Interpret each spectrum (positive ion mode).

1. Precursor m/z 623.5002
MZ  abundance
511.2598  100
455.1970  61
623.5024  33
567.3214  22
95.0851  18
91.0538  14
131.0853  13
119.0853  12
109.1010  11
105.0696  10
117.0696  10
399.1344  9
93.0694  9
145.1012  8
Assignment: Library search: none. Formula: undetermined. By mass alone: 145.1012 C11H13+, 131.0853 C10H11+, 119.0853 C9H11+, 117.0696 C9H9+, 109.1010 C8H13+, 105.0696 C8H9+, 95.0851 C7H11+, 93.0694 C7H9+, 91.0538 C7H7+. Elutes at 43.2 min.

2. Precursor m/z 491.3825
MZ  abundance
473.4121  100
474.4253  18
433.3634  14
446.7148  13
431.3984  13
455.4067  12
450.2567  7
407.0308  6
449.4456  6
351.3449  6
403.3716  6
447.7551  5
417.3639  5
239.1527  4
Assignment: Ion formula probably C29H51N2O4+. A better scan would help confirm this. Much of the strong signal is not assigned to this ion. Elutes at 43.2 min.

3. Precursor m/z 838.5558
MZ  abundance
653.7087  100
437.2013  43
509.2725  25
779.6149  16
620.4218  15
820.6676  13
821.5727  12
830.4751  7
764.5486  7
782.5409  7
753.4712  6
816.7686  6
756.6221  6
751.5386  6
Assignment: Ion formula probably C46H81NO10P+. Much of the strong signal is not assigned to this ion. Elutes at 42.5 min.

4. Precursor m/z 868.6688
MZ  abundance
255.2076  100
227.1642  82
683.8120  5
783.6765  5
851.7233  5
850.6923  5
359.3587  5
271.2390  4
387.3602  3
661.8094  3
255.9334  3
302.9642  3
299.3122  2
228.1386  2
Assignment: The ion is C46H94NO13+. A better scan would help confirm this. Much of the strong signal is not assigned to this ion. Elutes at 43.0 min.

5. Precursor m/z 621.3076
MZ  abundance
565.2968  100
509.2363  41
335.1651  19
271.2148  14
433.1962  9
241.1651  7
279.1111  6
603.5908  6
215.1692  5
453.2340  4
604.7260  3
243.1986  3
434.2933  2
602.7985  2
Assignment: The ion is C33H51O7P2+. A better scan would help confirm this. Much of the strong signal is not assigned to this ion. Elutes at 43.2 min.

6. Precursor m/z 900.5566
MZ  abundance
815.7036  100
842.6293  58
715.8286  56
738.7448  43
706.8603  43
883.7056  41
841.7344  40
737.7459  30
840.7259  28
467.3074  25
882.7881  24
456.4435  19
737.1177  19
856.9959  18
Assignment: Ion formula probably C47H83NO13P+. This ion alone may not settle the call. Elutes at 43.4 min.

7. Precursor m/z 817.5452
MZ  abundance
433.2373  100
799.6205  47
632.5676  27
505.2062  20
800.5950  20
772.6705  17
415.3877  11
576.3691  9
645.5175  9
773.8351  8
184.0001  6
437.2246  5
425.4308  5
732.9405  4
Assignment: Ion formula probably C46H78N2O8P+. A better scan would help confirm this. Elutes at 42.6 min.

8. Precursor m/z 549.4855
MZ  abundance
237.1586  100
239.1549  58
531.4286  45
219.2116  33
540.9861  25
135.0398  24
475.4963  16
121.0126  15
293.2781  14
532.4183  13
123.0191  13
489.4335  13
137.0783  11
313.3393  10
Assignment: The ion is C35H65O4+. A better scan would help confirm this. Elutes at 43.5 min.

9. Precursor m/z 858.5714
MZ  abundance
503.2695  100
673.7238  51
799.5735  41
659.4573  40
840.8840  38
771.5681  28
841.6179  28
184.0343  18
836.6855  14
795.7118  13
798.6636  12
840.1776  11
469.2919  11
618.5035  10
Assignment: Ion formula probably C48H81N3O8P+. This ion alone may not settle the call. Elutes at 42.7 min.

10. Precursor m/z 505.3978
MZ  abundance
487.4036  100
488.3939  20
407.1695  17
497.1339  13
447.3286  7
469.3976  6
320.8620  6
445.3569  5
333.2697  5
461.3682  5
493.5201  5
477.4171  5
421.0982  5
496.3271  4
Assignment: Ion formula probably C30H53N2O4+. A better scan would help confirm this. Elutes at 43.6 min.

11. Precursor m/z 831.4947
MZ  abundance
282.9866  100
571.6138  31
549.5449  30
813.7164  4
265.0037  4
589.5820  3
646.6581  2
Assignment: The ion is C41H77NaO13P+. A better scan would help confirm this. Elutes at 42.9 min.

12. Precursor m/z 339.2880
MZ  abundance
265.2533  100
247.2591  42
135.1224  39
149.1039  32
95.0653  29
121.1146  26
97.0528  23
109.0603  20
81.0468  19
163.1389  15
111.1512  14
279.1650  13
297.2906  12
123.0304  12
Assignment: Ion formula probably C21H39O3+. Much of the strong signal is not assigned to this ion. Elutes at 43.8 min.

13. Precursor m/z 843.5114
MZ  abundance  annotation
505.2314  100  C25H39NaO7P+
339.2889  75  C21H39O3+
407.2549  67
385.2729  53  C25H37O3+
459.2473  47  C21H41NaO7P+
120.9659  34
195.0028  8  C3H9NaO6P+
361.2711  7  C21H38NaO3+
487.2201  6  C25H37NaO6P+
425.2658  3
843.5012  3
441.2370  3
176.9920  3
95.0850  2
Assignment: Ion formula probably C46H77NaO10P+. Elutes at 42.8 min.

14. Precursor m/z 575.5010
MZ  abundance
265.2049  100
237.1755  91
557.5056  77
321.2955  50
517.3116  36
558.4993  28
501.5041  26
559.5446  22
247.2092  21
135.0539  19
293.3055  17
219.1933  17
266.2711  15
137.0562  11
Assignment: Ion formula probably C37H67O4+. A better scan would help confirm this. Much of the strong signal is not assigned to this ion. Elutes at 43.8 min.

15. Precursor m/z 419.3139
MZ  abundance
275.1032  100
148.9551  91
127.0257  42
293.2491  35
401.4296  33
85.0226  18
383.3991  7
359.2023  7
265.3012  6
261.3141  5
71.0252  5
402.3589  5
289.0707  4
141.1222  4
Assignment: The ion is C26H43O4+. A better scan would help confirm this. Much of the strong signal is not assigned to this ion. Elutes at 42.8 min.

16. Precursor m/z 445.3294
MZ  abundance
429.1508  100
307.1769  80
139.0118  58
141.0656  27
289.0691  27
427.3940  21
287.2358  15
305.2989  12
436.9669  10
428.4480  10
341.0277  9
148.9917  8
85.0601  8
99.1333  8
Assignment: Ion formula probably C28H45O4+. A better scan would help confirm this. Much of the strong signal is not assigned to this ion. Elutes at 43.2 min.

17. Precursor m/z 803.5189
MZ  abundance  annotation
339.2798  100
785.5785  54
385.3018  54
293.2969  14
311.2382  13
745.4750  13
465.3124  12  C27H46O4P+
604.6918  12
786.5551  8
184.0184  7
743.4297  7
219.1852  6
618.7375  6
649.6949  5
Assignment: Ion formula probably C46H76O9P+. Elutes at 42.9 min.

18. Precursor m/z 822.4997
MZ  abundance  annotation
822.5020  100  precursor
586.3241  35  C33H45N3NaO5+
368.1578  25  C18H23N3NaO4+
386.1683  16  C18H25N3NaO5+
604.3353  14
219.1742  14  C15H23O+
766.4388  7  C44H61N3NaO7+ (loss of C4H8)
164.0065  7  C4H3N3NaO3+
325.1521  7  C17H22N2NaO3+
601.3478  6  C36H50NaO6+
382.1734  5  C19H25N3NaO4+
765.4312  3
370.1734  3  C18H25N3NaO4+
282.1462  3  C16H21NNaO2+
Assignment: Ion C48H69N3NaO7+, likely [M+Na]+ of C48H69N3O7; structure open. Elutes at 43.1 min.
Possible structures for C48H69N3O7 [M+Na]+ (probability): CC(C)(C)c1cc(Cn2c(=O)n(Cc3cc(C(C)(C)C)c(O)c(C(C)(C)C)c3)c(=O)n(Cc3cc(C(C)(C)C)c(O)c(C(C)(C)CO)c3)c2=O)cc(C(C)(C)C)c1O (in silico) (7%); CC(C)(C)c1cc(Cn2c(=O)n(Cc3cc(C(C)(C)C)c(O)c(C(C)(C)C)c3)c(=O)n(C(O)c3cc(C(C)(C)C)c(O)c(C(C)(C)C)c3)c2=O)cc(C(C)(C)C)c1O (in silico) (4%); CC(C)(C)c1cc(Cn2c(=O)n(Cc3cc(C(C)(C)C)c(O)c(C(C)(C)C)c3)c(=O)n(Cc3cc(C(C)(C)C)c(O)c(C(C)(C)C)c3O)c2=O)cc(C(C)(C)C)c1O (in silico) (4%); something else (85%)

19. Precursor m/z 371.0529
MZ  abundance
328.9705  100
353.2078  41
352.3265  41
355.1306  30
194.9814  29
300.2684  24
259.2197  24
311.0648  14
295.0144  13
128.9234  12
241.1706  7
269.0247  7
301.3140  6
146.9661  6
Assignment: Likely metal adduct ion. A better scan would help confirm this. Elutes at 43.0 min.

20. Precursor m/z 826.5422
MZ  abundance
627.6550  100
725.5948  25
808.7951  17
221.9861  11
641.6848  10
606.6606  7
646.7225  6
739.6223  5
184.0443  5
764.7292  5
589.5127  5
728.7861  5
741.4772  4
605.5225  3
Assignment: Ion formula probably C41H81NO13P+. This ion alone may not settle the call. Much of the strong signal is not assigned to this ion. Elutes at 42.7 min.

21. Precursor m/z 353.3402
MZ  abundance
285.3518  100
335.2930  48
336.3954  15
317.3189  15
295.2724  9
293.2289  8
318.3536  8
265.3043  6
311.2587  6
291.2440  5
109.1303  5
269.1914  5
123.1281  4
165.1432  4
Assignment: The ion is C23H45O2+. A better scan would help confirm this. Elutes at 43.8 min.

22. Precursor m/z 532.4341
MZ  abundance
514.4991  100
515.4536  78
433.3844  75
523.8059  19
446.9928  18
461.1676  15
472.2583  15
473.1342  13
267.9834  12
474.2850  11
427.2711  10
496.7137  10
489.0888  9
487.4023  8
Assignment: Ion formula probably C33H58NO4+. Elutes at 42.6 min.

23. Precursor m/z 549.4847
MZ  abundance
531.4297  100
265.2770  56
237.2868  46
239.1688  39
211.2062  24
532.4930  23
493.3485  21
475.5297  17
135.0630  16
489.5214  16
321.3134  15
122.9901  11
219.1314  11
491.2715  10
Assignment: The ion is C35H65O4+. A better scan would help confirm this. Much of the strong signal is not assigned to this ion. Elutes at 42.5 min.

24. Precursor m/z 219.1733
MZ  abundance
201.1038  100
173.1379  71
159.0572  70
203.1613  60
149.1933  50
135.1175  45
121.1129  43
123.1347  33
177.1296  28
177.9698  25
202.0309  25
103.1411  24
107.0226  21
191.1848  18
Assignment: Ion formula probably C15H23O+. A better scan would help confirm this. Much of the strong signal is not assigned to this ion. Elutes at 42.8 min.

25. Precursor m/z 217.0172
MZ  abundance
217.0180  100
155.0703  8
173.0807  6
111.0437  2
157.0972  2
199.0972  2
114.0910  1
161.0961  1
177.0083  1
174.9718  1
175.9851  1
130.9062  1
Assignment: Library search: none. Formula: undetermined. Mass differences fit C3H6 to 174.9718. Elutes at 43.1 min.

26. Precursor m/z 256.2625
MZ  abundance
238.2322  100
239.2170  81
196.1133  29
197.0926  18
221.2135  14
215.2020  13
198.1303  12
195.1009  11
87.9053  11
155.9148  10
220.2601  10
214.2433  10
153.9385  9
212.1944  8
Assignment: Ion formula probably C16H34NO+. Much of the strong signal is not assigned to this ion. Elutes at 43.3 min.

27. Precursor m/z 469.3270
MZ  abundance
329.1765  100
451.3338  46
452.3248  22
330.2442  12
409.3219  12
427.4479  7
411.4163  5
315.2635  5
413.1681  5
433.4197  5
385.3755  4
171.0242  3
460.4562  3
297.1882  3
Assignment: The ion is C28H46NaO4+. A better scan would help confirm this. Elutes at 43.6 min.

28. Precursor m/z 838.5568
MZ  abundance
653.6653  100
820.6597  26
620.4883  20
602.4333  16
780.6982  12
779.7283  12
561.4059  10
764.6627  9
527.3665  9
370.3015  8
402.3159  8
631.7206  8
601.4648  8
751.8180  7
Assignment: Ion formula probably C46H81NO10P+. A better scan would help confirm this. Much of the strong signal is not assigned to this ion. Elutes at 43.5 min.

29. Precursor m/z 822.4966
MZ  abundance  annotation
587.3968  100
767.4954  44
605.3942  44
586.4094  38
368.1570  29  C18H23N3NaO4+
604.3809  20
386.1921  14
369.1875  13  C17H30NaO7+
382.1678  12
766.5118  10
387.1964  9  C26H27O3+
589.4290  8
325.1667  8  C21H22N2Na+
326.1606  5  C16H24NO6+
Assignment: Ion formula probably C48H69N3NaO7+. A better scan would help confirm this. Elutes at 42.7 min.

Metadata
Sample origin: Homo sapiens
Instrument: LTQ Orbitrap Velos
Preparation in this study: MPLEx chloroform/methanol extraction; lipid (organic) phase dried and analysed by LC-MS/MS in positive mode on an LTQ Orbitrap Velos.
Material: Calu-3 2B4 cells
Time: 3 hours
Method: lipidomics, positive mode
Treatment: MERS-CoV delta4b mutant infection
Project: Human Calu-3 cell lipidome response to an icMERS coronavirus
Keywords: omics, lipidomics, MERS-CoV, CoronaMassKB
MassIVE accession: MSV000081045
